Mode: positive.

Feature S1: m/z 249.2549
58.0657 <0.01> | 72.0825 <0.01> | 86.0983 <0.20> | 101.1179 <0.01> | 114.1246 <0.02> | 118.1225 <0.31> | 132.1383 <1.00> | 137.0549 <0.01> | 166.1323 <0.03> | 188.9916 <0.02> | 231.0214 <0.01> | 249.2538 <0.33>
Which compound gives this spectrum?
By mass alone: 132.1383 C7H18NO+, 118.1225 C6H16NO+. Eluted at 10.2 min.

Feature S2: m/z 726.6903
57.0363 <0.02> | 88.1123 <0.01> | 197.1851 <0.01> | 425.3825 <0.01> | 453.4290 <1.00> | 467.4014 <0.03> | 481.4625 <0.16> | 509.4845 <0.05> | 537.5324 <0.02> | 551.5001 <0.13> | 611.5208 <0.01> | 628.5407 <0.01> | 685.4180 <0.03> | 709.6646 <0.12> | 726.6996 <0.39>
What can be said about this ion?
Best ion formula, uncertain: C45H92NO5+. Eluted at 10.2 min.
Peaks:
  453.4290 C29H57O3+
  481.4625 C31H61O3+
  709.6646 C45H89O5+ (NH3 lost)
  726.6996 C45H92NO5+ (precursor)

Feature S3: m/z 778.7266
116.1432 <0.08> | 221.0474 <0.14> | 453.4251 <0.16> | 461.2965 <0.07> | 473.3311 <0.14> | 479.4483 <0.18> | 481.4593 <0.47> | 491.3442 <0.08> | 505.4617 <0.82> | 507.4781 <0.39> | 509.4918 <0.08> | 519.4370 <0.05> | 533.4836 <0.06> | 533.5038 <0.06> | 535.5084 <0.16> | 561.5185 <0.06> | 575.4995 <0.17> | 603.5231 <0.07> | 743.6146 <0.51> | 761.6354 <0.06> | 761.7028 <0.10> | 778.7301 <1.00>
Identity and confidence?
Ion C49H96NO5+, likely [M+NH4]+ of C49H92O5; structure open. Likely class: Glycerolipids. (p = 0.90). Eluted at 10.2 min.
Peaks:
  479.4483 C31H59O3+
  481.4593 C31H61O3+
  505.4617 C33H61O3+
  507.4781 C33H63O3+
  509.4918 C33H65O3+
  535.5084 C35H67O3+
  761.7028 C49H93O5+ (NH3 lost)
  778.7301 C49H96NO5+ (precursor)

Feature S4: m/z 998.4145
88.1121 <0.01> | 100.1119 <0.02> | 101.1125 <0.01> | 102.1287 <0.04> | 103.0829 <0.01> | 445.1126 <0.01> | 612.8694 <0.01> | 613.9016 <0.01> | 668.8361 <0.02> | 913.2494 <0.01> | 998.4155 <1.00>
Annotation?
By mass alone: 102.1287 C6H16N+, 100.1119 C6H14N+, 88.1121 C5H14N+. Eluted at 10.4 min.

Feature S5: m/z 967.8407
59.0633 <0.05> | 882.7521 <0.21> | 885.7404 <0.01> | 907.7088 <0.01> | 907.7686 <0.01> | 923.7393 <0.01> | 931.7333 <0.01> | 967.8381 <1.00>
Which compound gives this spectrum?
Best ion formula, uncertain: C61H111N2O6+. This ion alone may not settle the call. (p = 0.86). Eluted at 10.5 min.
Peaks:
  882.7521 C56H100NO6+ (C5H11N lost)
  967.8381 C61H111N2O6+ (precursor)

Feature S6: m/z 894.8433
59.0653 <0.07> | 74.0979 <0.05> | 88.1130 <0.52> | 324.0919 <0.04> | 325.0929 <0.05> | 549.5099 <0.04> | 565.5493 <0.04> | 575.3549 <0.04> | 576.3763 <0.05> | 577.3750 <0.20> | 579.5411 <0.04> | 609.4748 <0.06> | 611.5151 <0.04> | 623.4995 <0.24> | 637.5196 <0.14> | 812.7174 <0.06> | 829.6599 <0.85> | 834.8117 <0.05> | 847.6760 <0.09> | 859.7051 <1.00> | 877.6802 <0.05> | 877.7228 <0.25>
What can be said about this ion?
Best ion formula, uncertain: C56H112NO6+. A better scan would help confirm this. Eluted at 10.6 min.

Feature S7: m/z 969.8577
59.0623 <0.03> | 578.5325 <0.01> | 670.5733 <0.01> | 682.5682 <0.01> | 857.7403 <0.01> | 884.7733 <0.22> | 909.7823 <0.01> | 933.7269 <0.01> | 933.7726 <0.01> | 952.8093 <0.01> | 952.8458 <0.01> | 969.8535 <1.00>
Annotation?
Best ion formula, uncertain: C61H113N2O6+. This ion alone may not settle the call. (p = 0.72). Eluted at 10.7 min.
Peaks:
  670.5733 C43H76NO4+
  884.7733 C56H102NO6+ (C5H11N lost)
  969.8535 C61H113N2O6+ (precursor)

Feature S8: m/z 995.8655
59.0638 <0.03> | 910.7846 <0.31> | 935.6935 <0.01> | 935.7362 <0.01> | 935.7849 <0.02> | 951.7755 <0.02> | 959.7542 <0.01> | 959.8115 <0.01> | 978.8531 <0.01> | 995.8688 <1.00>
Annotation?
Best ion formula, uncertain: C63H115N2O6+. This ion alone may not settle the call. (p = 0.72). Eluted at 10.7 min.
Peaks:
  910.7846 C58H104NO6+ (C5H11N lost)
  995.8688 C63H115N2O6+ (precursor)

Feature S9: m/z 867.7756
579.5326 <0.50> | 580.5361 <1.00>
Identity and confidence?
The ion is C55H104NaO5+. This ion alone may not settle the call. Eluted at 10.9 min.

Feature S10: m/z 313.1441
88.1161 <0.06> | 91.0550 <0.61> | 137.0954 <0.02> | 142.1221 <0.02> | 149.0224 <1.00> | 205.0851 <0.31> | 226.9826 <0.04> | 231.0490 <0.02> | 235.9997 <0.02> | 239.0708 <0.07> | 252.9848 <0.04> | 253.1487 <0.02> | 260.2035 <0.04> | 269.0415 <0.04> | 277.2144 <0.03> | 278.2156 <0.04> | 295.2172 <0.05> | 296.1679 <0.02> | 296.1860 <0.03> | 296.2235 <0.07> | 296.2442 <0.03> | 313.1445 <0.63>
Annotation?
Tentative formulas, best first: C19H21O4+ 0.22. By mass alone: 91.0550 C7H7+. Possible markers: 91.0550 (benzyl or tropylium). Eluted at 11.1 min.

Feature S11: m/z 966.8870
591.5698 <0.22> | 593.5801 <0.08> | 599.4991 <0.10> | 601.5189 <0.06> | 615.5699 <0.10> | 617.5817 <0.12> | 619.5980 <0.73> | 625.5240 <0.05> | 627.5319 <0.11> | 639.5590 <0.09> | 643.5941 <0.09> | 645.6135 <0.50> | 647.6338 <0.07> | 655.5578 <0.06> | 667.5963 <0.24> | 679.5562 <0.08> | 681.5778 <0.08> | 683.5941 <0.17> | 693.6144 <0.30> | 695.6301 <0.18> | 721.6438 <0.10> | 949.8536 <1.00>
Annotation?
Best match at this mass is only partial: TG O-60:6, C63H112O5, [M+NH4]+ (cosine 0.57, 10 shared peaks). Eluted at 11.1 min.

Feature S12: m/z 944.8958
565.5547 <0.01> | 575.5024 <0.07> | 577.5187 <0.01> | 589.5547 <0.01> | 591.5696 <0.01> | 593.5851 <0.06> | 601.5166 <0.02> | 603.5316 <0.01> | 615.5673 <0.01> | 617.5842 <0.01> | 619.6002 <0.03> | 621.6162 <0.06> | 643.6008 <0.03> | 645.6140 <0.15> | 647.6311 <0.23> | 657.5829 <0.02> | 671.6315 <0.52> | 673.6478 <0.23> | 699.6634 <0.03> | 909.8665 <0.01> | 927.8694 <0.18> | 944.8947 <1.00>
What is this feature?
Best ion formula, uncertain: C61H118NO5+. Eluted at 11.4 min.
Peaks:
  575.5024 C37H67O4+
  593.5851 C39H77O3+
  619.6002 C41H79O3+
  621.6162 C41H81O3+
  643.6008 C43H79O3+
  645.6140 C43H81O3+
  647.6311 C43H83O3+
  671.6315 C45H83O3+
  673.6478 C45H85O3+
  699.6634 C47H87O3+
  927.8694 C61H115O5+ (NH3 lost)
  944.8947 C61H118NO5+ (precursor)

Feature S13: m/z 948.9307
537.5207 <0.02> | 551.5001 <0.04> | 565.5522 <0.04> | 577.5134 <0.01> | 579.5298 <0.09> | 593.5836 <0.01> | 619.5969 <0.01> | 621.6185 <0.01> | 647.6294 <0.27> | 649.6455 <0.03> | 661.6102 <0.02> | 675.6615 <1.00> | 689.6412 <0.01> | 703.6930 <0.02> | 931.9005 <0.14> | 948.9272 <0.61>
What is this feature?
Best ion formula, uncertain: C61H122NO5+. Eluted at 11.9 min.
Peaks:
  579.5298 C37H71O4+
  647.6294 C43H83O3+
  675.6615 C45H87O3+
  931.9005 C61H119O5+ (NH3 lost)
  948.9272 C61H122NO5+ (precursor)

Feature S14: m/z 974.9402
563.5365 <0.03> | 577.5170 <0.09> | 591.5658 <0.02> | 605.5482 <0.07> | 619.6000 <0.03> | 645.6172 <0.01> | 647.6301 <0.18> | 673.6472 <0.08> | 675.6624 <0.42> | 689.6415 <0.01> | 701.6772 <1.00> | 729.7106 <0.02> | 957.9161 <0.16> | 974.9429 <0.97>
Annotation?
Best ion formula, uncertain: C63H124NO5+. Eluted at 11.9 min.
Peaks:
  577.5170 C37H69O4+
  605.5482 C39H73O4+
  647.6301 C43H83O3+
  673.6472 C45H85O3+
  675.6624 C45H87O3+
  701.6772 C47H89O3+
  957.9161 C63H121O5+ (NH3 lost)
  974.9429 C63H124NO5+ (precursor)

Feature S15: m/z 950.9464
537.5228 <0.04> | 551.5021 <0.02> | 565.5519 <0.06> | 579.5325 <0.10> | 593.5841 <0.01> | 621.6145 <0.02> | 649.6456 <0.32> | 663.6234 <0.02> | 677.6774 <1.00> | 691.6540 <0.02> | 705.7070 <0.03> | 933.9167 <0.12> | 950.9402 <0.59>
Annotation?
Best ion formula, uncertain: C61H124NO5+. Eluted at 12.3 min.
Peaks:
  537.5228 C35H69O3+
  565.5519 C37H73O3+
  649.6456 C43H85O3+
  677.6774 C45H89O3+
  933.9167 C61H121O5+ (NH3 lost)
  950.9402 C61H124NO5+ (precursor)

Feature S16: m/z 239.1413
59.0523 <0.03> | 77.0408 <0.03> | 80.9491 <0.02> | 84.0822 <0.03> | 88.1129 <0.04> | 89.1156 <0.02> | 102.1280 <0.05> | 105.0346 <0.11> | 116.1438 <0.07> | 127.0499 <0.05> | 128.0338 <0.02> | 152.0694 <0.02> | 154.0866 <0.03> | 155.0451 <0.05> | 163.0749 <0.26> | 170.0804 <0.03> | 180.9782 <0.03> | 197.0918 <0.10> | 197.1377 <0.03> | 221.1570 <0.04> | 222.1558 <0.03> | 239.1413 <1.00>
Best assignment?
By mass alone: 154.0866 C8H12NO2+, 116.1438 C7H18N+, 102.1280 C6H16N+, 88.1129 C5H14N+. Eluted at 12.6 min.

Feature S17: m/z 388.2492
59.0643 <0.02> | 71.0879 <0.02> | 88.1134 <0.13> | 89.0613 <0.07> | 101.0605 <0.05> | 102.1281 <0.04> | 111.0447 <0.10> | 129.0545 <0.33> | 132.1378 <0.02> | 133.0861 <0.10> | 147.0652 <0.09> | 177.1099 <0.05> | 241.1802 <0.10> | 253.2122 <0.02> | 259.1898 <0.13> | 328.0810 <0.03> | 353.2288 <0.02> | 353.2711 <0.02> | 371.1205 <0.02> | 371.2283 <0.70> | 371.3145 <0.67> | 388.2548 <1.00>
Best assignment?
By mass alone: 133.0861 C6H13O3+, 111.0447 C6H7O2+, 102.1281 C6H16N+, 101.0605 C5H9O2+. Eluted at 12.8 min.

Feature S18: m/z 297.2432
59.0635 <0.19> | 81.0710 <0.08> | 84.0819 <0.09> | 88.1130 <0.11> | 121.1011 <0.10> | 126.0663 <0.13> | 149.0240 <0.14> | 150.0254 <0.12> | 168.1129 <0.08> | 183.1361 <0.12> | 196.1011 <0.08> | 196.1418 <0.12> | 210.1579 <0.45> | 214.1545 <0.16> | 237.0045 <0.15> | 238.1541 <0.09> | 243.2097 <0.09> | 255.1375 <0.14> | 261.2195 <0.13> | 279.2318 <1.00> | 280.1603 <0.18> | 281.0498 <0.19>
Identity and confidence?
By mass alone: 121.1011 C9H13+, 88.1130 C5H14N+. Eluted at 14.0 min.

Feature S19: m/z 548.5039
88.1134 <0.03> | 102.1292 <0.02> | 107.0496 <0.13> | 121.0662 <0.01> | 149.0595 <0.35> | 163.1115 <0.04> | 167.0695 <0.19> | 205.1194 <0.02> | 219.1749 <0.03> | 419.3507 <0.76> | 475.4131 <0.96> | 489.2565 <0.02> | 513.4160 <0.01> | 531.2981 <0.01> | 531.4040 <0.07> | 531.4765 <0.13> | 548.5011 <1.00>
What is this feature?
[M+NH4]+ of C35H62O3; probably Irganox 1076, CCCCCCCCCCCCCCCCCCOC(=O)CCc1cc(C(C)(C)C)c(O)c(C(C)(C)C)c1 or a near isomer. (p = 0.87). Eluted at 15.0 min.
Structure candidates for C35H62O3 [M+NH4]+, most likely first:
  Irganox 1076, CCCCCCCCCCCCCCCCCCOC(=O)CCc1cc(C(C)(C)C)c(O)c(C(C)(C)C)c1: 39%
  octadecyl 3-(2,3-ditert-butyl-4-hydroxyphenyl)propanoate, CCCCCCCCCCCCCCCCCCOC(=O)CCc1ccc(O)c(C(C)(C)C)c1C(C)(C)C: 3%
  not listed: 58%
Peaks:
  107.0496 C7H7O+
  149.0595 C9H9O2+
  163.1115 C11H15O+
  167.0695 C9H11O3+
  419.3507 C27H47O3+
  475.4131 C31H55O3+ (C4H11N lost)
  531.4765 C35H63O3+ (NH3 lost)
  548.5011 C35H66NO3+ (precursor)

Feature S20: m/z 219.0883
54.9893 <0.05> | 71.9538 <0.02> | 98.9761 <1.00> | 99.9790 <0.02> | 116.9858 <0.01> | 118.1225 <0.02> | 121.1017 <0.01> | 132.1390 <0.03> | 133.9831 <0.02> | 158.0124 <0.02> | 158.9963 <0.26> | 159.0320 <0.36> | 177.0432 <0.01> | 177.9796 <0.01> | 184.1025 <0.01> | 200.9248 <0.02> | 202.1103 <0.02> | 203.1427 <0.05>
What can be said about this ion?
Reads as metal adduct ion. (p = 0.71). Eluted at 15.7 min.

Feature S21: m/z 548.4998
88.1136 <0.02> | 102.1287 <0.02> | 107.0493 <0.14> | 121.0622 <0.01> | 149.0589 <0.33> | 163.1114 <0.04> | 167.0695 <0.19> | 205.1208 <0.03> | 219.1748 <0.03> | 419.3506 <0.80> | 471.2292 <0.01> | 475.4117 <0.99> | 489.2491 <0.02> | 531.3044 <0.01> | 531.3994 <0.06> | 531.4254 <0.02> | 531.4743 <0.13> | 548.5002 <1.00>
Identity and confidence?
[M+NH4]+ of C35H62O3; probably Irganox 1076, CCCCCCCCCCCCCCCCCCOC(=O)CCc1cc(C(C)(C)C)c(O)c(C(C)(C)C)c1 or a near isomer. Likely class: Fatty Acyls. (p = 0.87). Eluted at 15.9 min.
Structure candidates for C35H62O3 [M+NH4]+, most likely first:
  Irganox 1076, CCCCCCCCCCCCCCCCCCOC(=O)CCc1cc(C(C)(C)C)c(O)c(C(C)(C)C)c1: 39%
  octadecyl 3-(2,3-ditert-butyl-4-hydroxyphenyl)propanoate, CCCCCCCCCCCCCCCCCCOC(=O)CCc1ccc(O)c(C(C)(C)C)c1C(C)(C)C: 3%
  not listed: 58%
Peaks:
  107.0493 C7H7O+
  149.0589 C9H9O2+
  163.1114 C11H15O+
  167.0695 C9H11O3+
  419.3506 C27H47O3+
  475.4117 C31H55O3+ (C4H11N lost)
  531.4743 C35H63O3+ (NH3 lost)
  548.5002 C35H66NO3+ (precursor)

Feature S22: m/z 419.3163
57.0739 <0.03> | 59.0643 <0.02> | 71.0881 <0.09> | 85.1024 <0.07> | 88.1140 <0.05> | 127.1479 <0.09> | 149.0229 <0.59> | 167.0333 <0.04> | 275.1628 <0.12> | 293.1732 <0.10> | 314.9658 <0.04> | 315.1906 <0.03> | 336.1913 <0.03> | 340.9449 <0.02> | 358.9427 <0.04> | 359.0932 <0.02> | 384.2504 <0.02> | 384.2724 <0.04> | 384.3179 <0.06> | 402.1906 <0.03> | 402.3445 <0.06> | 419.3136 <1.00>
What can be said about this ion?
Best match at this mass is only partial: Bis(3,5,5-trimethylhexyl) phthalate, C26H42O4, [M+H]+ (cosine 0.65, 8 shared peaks). Tentative formulas, best first: C26H43O4+ 0.11. By mass alone: 127.1479 C9H19+. Eluted at 16.3 min.

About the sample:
Sample origin: Homo sapiens
Genotype: ACADM knockdown (shACADM4)
Strain: GSC 8-11
Material: cultured cells
Dataset: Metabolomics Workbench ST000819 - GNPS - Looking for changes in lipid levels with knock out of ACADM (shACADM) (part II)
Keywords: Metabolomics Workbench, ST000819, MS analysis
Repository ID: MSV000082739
